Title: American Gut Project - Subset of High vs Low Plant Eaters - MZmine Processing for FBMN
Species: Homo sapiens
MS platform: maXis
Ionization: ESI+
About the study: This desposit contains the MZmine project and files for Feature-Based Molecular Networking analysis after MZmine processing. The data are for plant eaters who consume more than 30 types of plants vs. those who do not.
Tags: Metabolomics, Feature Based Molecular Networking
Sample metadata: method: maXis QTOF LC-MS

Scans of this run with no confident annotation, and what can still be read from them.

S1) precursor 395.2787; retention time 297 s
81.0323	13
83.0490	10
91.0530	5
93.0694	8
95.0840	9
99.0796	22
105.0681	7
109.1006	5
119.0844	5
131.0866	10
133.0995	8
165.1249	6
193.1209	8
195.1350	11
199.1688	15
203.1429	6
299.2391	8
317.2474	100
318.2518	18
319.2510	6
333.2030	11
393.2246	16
Ion formula probably C23H39O5+.
Peak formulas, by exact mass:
- m/z 81.0323 C5H5O+
- m/z 83.0490 C5H7O+
- m/z 91.0530 C7H7+
- m/z 93.0694 C7H9+
- m/z 99.0796 C6H11O+
- m/z 109.1006 C8H13+
- m/z 119.0844 C9H11+
- m/z 193.1209 C12H17O2+
- m/z 199.1688 C12H23O2+ (C11H16O3 lost)
- m/z 203.1429 C14H19O+ (C9H20O4 lost)
- m/z 317.2474 C21H33O2+ (C2H6O3 lost)
- m/z 333.2030 C20H29O4+ (C3H10O lost)

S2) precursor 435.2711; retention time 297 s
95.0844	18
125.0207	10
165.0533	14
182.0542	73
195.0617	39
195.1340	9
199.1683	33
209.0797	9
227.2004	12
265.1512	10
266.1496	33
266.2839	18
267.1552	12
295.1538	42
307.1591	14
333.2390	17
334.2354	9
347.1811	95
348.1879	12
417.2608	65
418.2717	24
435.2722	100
Losses from the precursor: H2O to 417.2608. Low-mass fragments fit 95.0844 C7H11+. Candidate ion formulas, none certain: C23H40NaO6+, score 0.12.

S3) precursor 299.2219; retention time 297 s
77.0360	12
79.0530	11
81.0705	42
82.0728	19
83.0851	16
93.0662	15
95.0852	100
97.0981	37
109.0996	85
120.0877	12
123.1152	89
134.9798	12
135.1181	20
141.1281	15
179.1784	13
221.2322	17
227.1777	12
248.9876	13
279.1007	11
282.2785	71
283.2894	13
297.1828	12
Ion formula probably C17H31O4+. Much of the strong signal is not assigned to this ion.

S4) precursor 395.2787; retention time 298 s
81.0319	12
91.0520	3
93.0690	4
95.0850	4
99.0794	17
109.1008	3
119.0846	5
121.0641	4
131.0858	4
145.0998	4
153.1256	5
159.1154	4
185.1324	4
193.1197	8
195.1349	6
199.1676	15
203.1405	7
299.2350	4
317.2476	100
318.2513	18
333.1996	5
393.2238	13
Likely formula C23H38O5 ([M+H]+, ion C23H39O5+).
Peak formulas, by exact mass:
- m/z 99.0794 C6H11O+
- m/z 119.0846 C9H11+
- m/z 159.1154 C12H15+
- m/z 199.1676 C12H23O2+ (C11H16O3 lost)
- m/z 299.2350 C21H31O+ (C2H8O4 lost)
- m/z 317.2476 C21H33O2+ (C2H6O3 lost)

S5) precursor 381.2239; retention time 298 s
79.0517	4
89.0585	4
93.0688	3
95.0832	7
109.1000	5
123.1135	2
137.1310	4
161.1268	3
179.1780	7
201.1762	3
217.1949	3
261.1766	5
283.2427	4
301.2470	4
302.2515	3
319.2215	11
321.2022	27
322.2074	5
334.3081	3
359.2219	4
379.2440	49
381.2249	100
Likely formula C19H34O6 ([M+Na]+, ion C19H34NaO6+). This scan alone may not settle the call.
Peak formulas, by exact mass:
- m/z 89.0585 C4H9O2+
- m/z 93.0688 C7H9+
- m/z 109.1000 C8H13+
- m/z 137.1310 C10H17+
- m/z 179.1780 C13H23+
- m/z 217.1949 C16H25+ (C3H9NaO6 lost)
- m/z 319.2215 C18H32NaO3+ (CH2O3 lost)
- m/z 321.2022 C17H30NaO4+ (C2H4O2 lost)
- m/z 381.2249 precursor

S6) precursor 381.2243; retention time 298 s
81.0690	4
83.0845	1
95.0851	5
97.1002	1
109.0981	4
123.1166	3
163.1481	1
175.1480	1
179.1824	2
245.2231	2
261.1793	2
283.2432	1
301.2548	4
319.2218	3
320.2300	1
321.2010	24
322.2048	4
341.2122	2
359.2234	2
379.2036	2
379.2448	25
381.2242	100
Ion formula probably C19H34NaO6+. This scan alone may not settle the call.
Peak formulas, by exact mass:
- m/z 81.0690 C6H9+
- m/z 83.0845 C6H11+
- m/z 95.0851 C7H11+
- m/z 97.1002 C7H13+
- m/z 123.1166 C9H15+
- m/z 163.1481 C12H19+
- m/z 175.1480 C13H19+
- m/z 319.2218 C18H32NaO3+ (CH2O3 lost)
- m/z 321.2010 C17H30NaO4+ (C2H4O2 lost)
- m/z 381.2242 precursor

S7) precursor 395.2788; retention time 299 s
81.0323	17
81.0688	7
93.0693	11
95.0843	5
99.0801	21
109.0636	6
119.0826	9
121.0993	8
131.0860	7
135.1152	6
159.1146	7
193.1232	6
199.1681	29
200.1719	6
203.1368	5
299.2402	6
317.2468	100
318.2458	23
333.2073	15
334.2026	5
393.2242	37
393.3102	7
Ion formula probably C23H39O5+. This scan alone may not settle the call.
Peak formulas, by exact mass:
- m/z 81.0323 C5H5O+
- m/z 81.0688 C6H9+
- m/z 93.0693 C7H9+
- m/z 95.0843 C7H11+
- m/z 99.0801 C6H11O+
- m/z 109.0636 C7H9O+
- m/z 135.1152 C10H15+
- m/z 199.1681 C12H23O2+ (C11H16O3 lost)
- m/z 317.2468 C21H33O2+ (C2H6O3 lost)

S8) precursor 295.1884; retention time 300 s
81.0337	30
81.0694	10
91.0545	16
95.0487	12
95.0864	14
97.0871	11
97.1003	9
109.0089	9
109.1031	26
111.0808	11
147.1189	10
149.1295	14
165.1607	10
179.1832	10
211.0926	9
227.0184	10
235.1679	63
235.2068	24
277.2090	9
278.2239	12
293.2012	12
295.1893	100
Losses from the precursor: C6H10O4 to 149.1295. Low-mass fragments fit 111.0808 C7H11O+, 97.1003 C7H13+, 91.0545 C7H7+, 81.0694 C6H9+, 81.0337 C5H5O+. Commonly read as 91.0545 (benzyl or tropylium), though other structures fit.

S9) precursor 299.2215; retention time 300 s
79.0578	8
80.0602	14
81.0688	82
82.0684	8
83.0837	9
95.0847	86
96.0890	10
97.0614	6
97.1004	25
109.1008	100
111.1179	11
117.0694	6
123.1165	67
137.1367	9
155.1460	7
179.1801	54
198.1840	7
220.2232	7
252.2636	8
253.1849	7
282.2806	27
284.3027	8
Ion formula probably C17H31O4+. This scan alone may not settle the call.
Peak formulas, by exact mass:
- m/z 81.0688 C6H9+
- m/z 95.0847 C7H11+
- m/z 97.1004 C7H13+
- m/z 109.1008 C8H13+ (C9H18O4 lost)
- m/z 117.0694 C9H9+ (C8H22O4 lost)
- m/z 123.1165 C9H15+ (C8H16O4 lost)

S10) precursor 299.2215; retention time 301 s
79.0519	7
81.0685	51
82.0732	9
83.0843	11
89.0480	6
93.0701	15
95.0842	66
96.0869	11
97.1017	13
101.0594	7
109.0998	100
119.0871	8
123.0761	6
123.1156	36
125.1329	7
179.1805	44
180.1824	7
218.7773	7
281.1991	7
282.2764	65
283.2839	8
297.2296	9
Likely formula C17H30O4 ([M+H]+, ion C17H31O4+). This scan alone may not settle the call.
Peak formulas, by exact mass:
- m/z 81.0685 C6H9+
- m/z 83.0843 C6H11+
- m/z 93.0701 C7H9+
- m/z 95.0842 C7H11+
- m/z 97.1017 C7H13+
- m/z 101.0594 C5H9O2+ (C12H22O2 lost)
- m/z 109.0998 C8H13+ (C9H18O4 lost)
- m/z 123.1156 C9H15+ (C8H16O4 lost)

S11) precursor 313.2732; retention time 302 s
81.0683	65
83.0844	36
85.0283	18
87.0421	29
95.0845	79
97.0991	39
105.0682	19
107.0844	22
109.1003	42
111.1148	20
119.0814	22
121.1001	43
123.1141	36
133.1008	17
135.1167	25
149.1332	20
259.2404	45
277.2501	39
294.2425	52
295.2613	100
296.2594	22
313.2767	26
Likely formula C19H36O3 ([M+H]+, ion C19H37O3+).
Peak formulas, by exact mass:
- m/z 83.0844 C6H11+
- m/z 85.0283 C4H5O2+
- m/z 95.0845 C7H11+
- m/z 107.0844 C8H11+
- m/z 109.1003 C8H13+
- m/z 121.1001 C9H13+ (C10H24O3 lost)
- m/z 133.1008 C10H13+ (C9H24O3 lost)
- m/z 135.1167 C10H15+ (C9H22O3 lost)
- m/z 259.2404 C19H31+ (3 H2O lost)
- m/z 277.2501 C19H33O+ (2 H2O lost)
- m/z 295.2613 C19H35O2+ (H2O lost)

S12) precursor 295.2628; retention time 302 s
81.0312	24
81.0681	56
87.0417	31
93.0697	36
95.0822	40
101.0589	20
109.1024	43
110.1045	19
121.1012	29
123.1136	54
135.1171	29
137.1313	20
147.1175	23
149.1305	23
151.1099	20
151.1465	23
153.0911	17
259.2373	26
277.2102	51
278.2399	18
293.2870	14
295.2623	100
Ion formula probably C19H35O2+. Much of the strong signal is not assigned to this ion.

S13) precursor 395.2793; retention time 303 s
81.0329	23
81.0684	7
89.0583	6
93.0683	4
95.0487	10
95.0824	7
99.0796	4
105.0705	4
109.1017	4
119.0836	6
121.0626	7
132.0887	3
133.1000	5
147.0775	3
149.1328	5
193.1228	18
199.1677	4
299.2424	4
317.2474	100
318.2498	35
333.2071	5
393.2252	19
Ion formula probably C23H39O5+. This scan alone may not settle the call.
Peak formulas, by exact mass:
- m/z 81.0329 C5H5O+
- m/z 95.0487 C6H7O+
- m/z 99.0796 C6H11O+
- m/z 133.1000 C10H13+
- m/z 149.1328 C11H17+
- m/z 199.1677 C12H23O2+ (C11H16O3 lost)
- m/z 317.2474 C21H33O2+ (C2H6O3 lost)

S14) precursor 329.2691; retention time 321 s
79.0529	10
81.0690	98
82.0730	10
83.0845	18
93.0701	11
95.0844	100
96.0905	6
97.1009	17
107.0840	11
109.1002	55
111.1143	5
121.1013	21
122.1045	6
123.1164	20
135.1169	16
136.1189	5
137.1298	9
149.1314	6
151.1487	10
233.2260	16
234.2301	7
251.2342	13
[M+H]+ of C19H36O4; a weak lead is Avocadene 1-acetate, C=CCCCCCCCCCCCC(O)CC(O)COC(C)=O or something close to it.
Possible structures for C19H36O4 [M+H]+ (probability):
- 0.67 Avocadene 1-acetate, C=CCCCCCCCCCCCC(O)CC(O)COC(C)=O
- 0.07 [(3R,5R)-1,3-dihydroxyheptadec-16-en-5-yl] acetate, C=CCCCCCCCCCCC(CC(O)CCO)OC(C)=O
- 0.05 3,5-dihydroxyheptadec-16-enyl acetate, C=CCCCCCCCCCCC(O)CC(O)CCOC(C)=O
- 0.04 1,5-dihydroxyheptadec-16-en-3-yl acetate, C=CCCCCCCCCCCC(O)CC(CCO)OC(C)=O
- 0.17 none of these
Peak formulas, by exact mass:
- m/z 81.0690 C6H9+
- m/z 83.0845 C6H11+
- m/z 93.0701 C7H9+
- m/z 95.0844 C7H11+
- m/z 97.1009 C7H13+
- m/z 109.1002 C8H13+
- m/z 121.1013 C9H13+
- m/z 123.1164 C9H15+
- m/z 135.1169 C10H15+ (C9H22O4 lost)
- m/z 149.1314 C11H17+ (C8H20O4 lost)
- m/z 233.2260 C17H29+ (C2H8O4 lost)

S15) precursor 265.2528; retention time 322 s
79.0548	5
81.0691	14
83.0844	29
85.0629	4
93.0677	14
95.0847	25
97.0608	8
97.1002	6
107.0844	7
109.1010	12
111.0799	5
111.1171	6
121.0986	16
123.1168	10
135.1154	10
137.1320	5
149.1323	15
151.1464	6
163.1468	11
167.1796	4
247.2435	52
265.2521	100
The ion is C18H33O+.
Peak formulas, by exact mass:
- m/z 79.0548 C6H7+ (C12H26O lost)
- m/z 81.0691 C6H9+ (C12H24O lost)
- m/z 83.0844 C6H11+ (C12H22O lost)
- m/z 95.0847 C7H11+ (C11H22O lost)
- m/z 97.1002 C7H13+ (C11H20O lost)
- m/z 107.0844 C8H11+ (C10H22O lost)
- m/z 109.1010 C8H13+ (C10H20O lost)
- m/z 111.0799 C7H11O+ (C11H22 lost)
- m/z 111.1171 C8H15+ (C10H18O lost)
- m/z 123.1168 C9H15+ (C9H18O lost)
- m/z 135.1154 C10H15+ (C8H18O lost)
- m/z 137.1320 C10H17+ (C8H16O lost)
- m/z 149.1323 C11H17+ (C7H16O lost)
- m/z 163.1468 C12H19+ (C6H14O lost)
- m/z 167.1796 C12H23+ (C6H10O lost)
- m/z 265.2521 precursor

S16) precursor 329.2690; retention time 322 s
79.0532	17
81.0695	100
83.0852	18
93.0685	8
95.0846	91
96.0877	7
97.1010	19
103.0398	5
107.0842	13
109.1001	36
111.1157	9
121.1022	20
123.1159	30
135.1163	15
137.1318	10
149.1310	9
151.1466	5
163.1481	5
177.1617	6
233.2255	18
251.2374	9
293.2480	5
[M+H]+ of C19H36O4; a weak lead is Avocadene 1-acetate, C=CCCCCCCCCCCCC(O)CC(O)COC(C)=O or something close to it.
Possible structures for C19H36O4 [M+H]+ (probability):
- 0.67 Avocadene 1-acetate, C=CCCCCCCCCCCCC(O)CC(O)COC(C)=O
- 0.07 [(3R,5R)-1,3-dihydroxyheptadec-16-en-5-yl] acetate, C=CCCCCCCCCCCC(CC(O)CCO)OC(C)=O
- 0.05 3,5-dihydroxyheptadec-16-enyl acetate, C=CCCCCCCCCCCC(O)CC(O)CCOC(C)=O
- 0.04 1,5-dihydroxyheptadec-16-en-3-yl acetate, C=CCCCCCCCCCCC(O)CC(CCO)OC(C)=O
- 0.17 none of these
Peak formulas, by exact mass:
- m/z 79.0532 C6H7+
- m/z 81.0695 C6H9+
- m/z 83.0852 C6H11+
- m/z 93.0685 C7H9+
- m/z 95.0846 C7H11+
- m/z 97.1010 C7H13+
- m/z 107.0842 C8H11+
- m/z 109.1001 C8H13+
- m/z 111.1157 C8H15+
- m/z 123.1159 C9H15+
- m/z 135.1163 C10H15+ (C9H22O4 lost)
- m/z 137.1318 C10H17+ (C9H20O4 lost)
- m/z 149.1310 C11H17+ (C8H20O4 lost)
- m/z 151.1466 C11H19+ (C8H18O4 lost)
- m/z 163.1481 C12H19+ (C7H18O4 lost)
- m/z 233.2255 C17H29+ (C2H8O4 lost)

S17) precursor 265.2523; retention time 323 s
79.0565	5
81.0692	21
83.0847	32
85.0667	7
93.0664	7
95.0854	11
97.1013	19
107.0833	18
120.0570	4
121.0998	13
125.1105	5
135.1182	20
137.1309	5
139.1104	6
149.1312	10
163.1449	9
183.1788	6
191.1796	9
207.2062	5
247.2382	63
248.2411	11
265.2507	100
The ion is C18H33O+.

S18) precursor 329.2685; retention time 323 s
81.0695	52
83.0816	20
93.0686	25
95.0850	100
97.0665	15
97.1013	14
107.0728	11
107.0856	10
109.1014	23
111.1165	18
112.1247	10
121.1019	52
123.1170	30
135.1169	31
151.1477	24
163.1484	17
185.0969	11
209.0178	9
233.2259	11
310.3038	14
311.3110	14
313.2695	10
[M+H]+ of C19H36O4; a weak lead is Avocadene 1-acetate, C=CCCCCCCCCCCCC(O)CC(O)COC(C)=O or something close to it.
Possible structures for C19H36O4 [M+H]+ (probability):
- 0.62 Avocadene 1-acetate, C=CCCCCCCCCCCCC(O)CC(O)COC(C)=O
- 0.07 [(3R,5R)-1,3-dihydroxyheptadec-16-en-5-yl] acetate, C=CCCCCCCCCCCC(CC(O)CCO)OC(C)=O
- 0.05 3,5-dihydroxyheptadec-16-enyl acetate, C=CCCCCCCCCCCC(O)CC(O)CCOC(C)=O
- 0.04 1,5-dihydroxyheptadec-16-en-3-yl acetate, C=CCCCCCCCCCCC(O)CC(CCO)OC(C)=O
- 0.22 none of these
Peak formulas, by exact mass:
- m/z 81.0695 C6H9+
- m/z 93.0686 C7H9+
- m/z 95.0850 C7H11+
- m/z 97.1013 C7H13+
- m/z 107.0856 C8H11+
- m/z 109.1014 C8H13+
- m/z 111.1165 C8H15+
- m/z 123.1170 C9H15+
- m/z 135.1169 C10H15+ (C9H22O4 lost)
- m/z 151.1477 C11H19+ (C8H18O4 lost)
- m/z 233.2259 C17H29+ (C2H8O4 lost)

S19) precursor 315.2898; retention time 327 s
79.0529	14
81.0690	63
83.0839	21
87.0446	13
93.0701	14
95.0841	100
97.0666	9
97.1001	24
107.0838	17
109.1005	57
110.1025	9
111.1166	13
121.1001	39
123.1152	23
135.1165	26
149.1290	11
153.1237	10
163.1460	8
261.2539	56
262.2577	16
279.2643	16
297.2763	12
The ion is C19H39O3+. This scan alone may not settle the call.
Peak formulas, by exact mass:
- m/z 79.0529 C6H7+
- m/z 81.0690 C6H9+
- m/z 87.0446 C4H7O2+
- m/z 93.0701 C7H9+
- m/z 97.1001 C7H13+
- m/z 109.1005 C8H13+
- m/z 111.1166 C8H15+
- m/z 121.1001 C9H13+ (C10H26O3 lost)
- m/z 135.1165 C10H15+ (C9H24O3 lost)
- m/z 297.2763 C19H37O2+ (H2O lost)

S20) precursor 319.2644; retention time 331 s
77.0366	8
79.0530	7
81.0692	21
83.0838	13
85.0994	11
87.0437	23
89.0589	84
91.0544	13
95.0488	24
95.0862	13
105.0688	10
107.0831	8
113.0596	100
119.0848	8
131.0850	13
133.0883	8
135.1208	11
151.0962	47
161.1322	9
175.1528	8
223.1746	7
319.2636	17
The ion is C21H35O2+. This scan alone may not settle the call.
Peak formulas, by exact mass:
- m/z 79.0530 C6H7+
- m/z 81.0692 C6H9+
- m/z 87.0437 C4H7O2+
- m/z 91.0544 C7H7+
- m/z 95.0488 C6H7O+
- m/z 105.0688 C8H9+
- m/z 113.0596 C6H9O2+
- m/z 119.0848 C9H11+
- m/z 131.0850 C10H11+ (C11H24O2 lost)
- m/z 161.1322 C12H17+ (C9H18O2 lost)
- m/z 319.2636 precursor

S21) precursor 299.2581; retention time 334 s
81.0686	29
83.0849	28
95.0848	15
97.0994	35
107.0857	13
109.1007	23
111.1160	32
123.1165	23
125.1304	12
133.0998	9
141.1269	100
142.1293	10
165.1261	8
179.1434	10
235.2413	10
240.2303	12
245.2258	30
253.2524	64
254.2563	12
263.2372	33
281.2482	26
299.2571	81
Likely formula C18H34O3 ([M+H]+, ion C18H35O3+).
Possible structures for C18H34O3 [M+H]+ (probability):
- 0.26 10-Oxooctadecanoic acid, CCCCCCCCC(=O)CCCCCCCCC(=O)O
- 0.05 FA 18:1+1O, CCCCCCCCC1OC1CCCCCCCC(=O)O
- 0.69 none of these
Peak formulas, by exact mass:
- m/z 81.0686 C6H9+
- m/z 83.0849 C6H11+
- m/z 95.0848 C7H11+
- m/z 107.0857 C8H11+ (C10H24O3 lost)
- m/z 109.1007 C8H13+ (C10H22O3 lost)
- m/z 111.1160 C8H15+ (C10H20O3 lost)
- m/z 123.1165 C9H15+ (C9H20O3 lost)
- m/z 133.0998 C10H13+ (C8H22O3 lost)
- m/z 141.1269 C9H17O+ (C9H18O2 lost)
- m/z 235.2413 C17H31+ (CH2O2 + H2O lost)
- m/z 245.2258 C18H29+ (3 H2O lost)
- m/z 253.2524 C17H33O+ (CH2O2 lost)
- m/z 263.2372 C18H31O+ (2 H2O lost)
- m/z 299.2571 precursor

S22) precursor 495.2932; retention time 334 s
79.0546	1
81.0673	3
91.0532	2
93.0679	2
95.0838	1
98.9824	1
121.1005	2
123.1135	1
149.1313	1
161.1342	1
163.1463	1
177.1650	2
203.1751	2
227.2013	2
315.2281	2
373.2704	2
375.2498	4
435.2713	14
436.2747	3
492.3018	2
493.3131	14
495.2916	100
Ion formula probably C25H44NaO8+.
Peak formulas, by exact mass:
- m/z 79.0546 C6H7+
- m/z 91.0532 C7H7+
- m/z 121.1005 C9H13+
- m/z 149.1313 C11H17+
- m/z 315.2281 C19H32NaO2+ (C6H12O6 lost)
- m/z 495.2916 precursor
